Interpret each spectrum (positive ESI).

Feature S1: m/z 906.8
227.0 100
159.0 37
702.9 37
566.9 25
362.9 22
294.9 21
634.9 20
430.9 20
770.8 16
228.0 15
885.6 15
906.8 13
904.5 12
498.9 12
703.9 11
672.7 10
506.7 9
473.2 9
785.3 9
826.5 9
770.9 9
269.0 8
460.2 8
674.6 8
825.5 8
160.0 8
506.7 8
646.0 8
Probably not a sample metabolite as such: salt cluster ion, C13H13O26Na14+. Eluted at 714 s.

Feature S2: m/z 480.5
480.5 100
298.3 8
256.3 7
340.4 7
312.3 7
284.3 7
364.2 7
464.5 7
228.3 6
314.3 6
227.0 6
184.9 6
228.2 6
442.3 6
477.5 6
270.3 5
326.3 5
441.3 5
Tentative composition C32H66NO+. A better scan would help confirm this. Eluted at 715 s.

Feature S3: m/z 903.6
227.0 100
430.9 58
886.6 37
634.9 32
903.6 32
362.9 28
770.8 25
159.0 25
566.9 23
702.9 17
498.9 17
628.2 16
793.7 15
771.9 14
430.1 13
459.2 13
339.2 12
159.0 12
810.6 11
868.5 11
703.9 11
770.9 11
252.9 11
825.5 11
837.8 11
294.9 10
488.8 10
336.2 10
Tentative composition C55H75N4O7+. A better scan would help confirm this. Eluted at 716 s.

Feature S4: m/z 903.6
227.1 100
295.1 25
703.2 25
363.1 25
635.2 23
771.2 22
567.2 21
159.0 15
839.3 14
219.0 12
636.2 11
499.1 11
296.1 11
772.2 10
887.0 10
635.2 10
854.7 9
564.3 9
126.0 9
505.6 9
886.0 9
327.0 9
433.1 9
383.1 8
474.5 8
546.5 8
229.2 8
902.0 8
Tentatively C=Cc1c(C)c2cc3nc(c4c5nc(cc6[nH]c(cc1[nH]2)c(C)c6CC)C(C)=C5C(=O)OC4(O)C(=O)OC)C(CCC(=O)OCC=C(C)CCCC(C)CCCC(C)CCCC(C)C)C3C or a related isomer (C55H74N4O7, [M+H]+). A better scan would help confirm this. Eluted at 720 s.
Structure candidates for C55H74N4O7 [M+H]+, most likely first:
C=Cc1c(C)c2cc3nc(c4c5nc(cc6[nH]c(cc1[nH]2)c(C)c6CC)C(C)=C5C(=O)OC4(O)C(=O)OC)C(CCC(=O)OCC=C(C)CCCC(C)CCCC(C)CCCC(C)C)C3C: 57%
not listed: 43%

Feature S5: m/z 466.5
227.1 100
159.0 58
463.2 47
Tentative composition C32H68N+. A better scan would help confirm this. Eluted at 724 s.

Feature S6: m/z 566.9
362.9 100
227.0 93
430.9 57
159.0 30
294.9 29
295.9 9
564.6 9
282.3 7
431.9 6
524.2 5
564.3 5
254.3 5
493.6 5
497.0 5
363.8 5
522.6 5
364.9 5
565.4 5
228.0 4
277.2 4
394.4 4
Reads as inorganic or metal-containing ion. Eluted at 727 s.

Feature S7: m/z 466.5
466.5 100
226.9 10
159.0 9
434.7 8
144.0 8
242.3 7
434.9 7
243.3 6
Tentative composition C32H68N+. A better scan would help confirm this. Eluted at 727 s.

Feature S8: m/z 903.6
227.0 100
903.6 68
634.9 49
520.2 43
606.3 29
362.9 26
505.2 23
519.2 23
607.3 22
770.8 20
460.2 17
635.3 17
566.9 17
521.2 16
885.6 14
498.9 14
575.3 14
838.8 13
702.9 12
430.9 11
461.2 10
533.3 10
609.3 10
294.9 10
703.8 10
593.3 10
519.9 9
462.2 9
Tentative composition C55H75N4O7+. A better scan would help confirm this. Eluted at 731 s.

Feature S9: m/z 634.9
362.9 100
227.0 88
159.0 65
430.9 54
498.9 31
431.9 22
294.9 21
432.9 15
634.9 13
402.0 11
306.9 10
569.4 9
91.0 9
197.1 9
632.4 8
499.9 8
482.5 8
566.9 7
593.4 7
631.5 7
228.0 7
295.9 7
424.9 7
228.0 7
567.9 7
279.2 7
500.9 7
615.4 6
Reads as inorganic or metal-containing ion. Eluted at 737 s.

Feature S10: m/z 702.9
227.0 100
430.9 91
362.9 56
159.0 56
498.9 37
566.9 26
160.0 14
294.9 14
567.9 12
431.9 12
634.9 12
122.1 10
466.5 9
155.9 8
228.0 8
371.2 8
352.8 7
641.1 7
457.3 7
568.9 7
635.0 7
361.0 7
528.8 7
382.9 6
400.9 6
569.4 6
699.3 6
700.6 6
Probably not a sample metabolite as such: salt cluster ion, C10H6O16F6Na9+. Eluted at 738 s.

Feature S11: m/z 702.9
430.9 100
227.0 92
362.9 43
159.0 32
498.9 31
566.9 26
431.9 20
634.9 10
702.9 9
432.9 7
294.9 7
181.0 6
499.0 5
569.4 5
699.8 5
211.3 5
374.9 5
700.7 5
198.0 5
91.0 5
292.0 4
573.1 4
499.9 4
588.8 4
Probably not a sample metabolite as such: salt cluster ion, C10H6O16F6Na9+. Eluted at 739 s.

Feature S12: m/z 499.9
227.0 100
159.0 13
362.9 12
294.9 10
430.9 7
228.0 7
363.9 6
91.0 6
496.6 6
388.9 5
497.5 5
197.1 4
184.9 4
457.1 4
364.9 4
Reads as inorganic or metal-containing ion. Eluted at 743 s.

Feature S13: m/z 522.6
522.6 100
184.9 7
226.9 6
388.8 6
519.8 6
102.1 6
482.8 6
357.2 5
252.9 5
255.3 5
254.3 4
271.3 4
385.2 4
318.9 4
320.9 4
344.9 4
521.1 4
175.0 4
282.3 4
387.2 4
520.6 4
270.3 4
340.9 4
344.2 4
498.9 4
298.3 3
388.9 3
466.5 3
Tentative composition C36H76N+. A better scan would help confirm this. Eluted at 744 s.

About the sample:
Organism: Cyanobacteria
Mass spectrometer: maXis
Preparation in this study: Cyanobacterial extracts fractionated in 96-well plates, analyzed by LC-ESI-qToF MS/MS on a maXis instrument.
Sample metadata: method: LC-ESI-qToF MS/MS, maXis
Dataset: Cyanobacteria
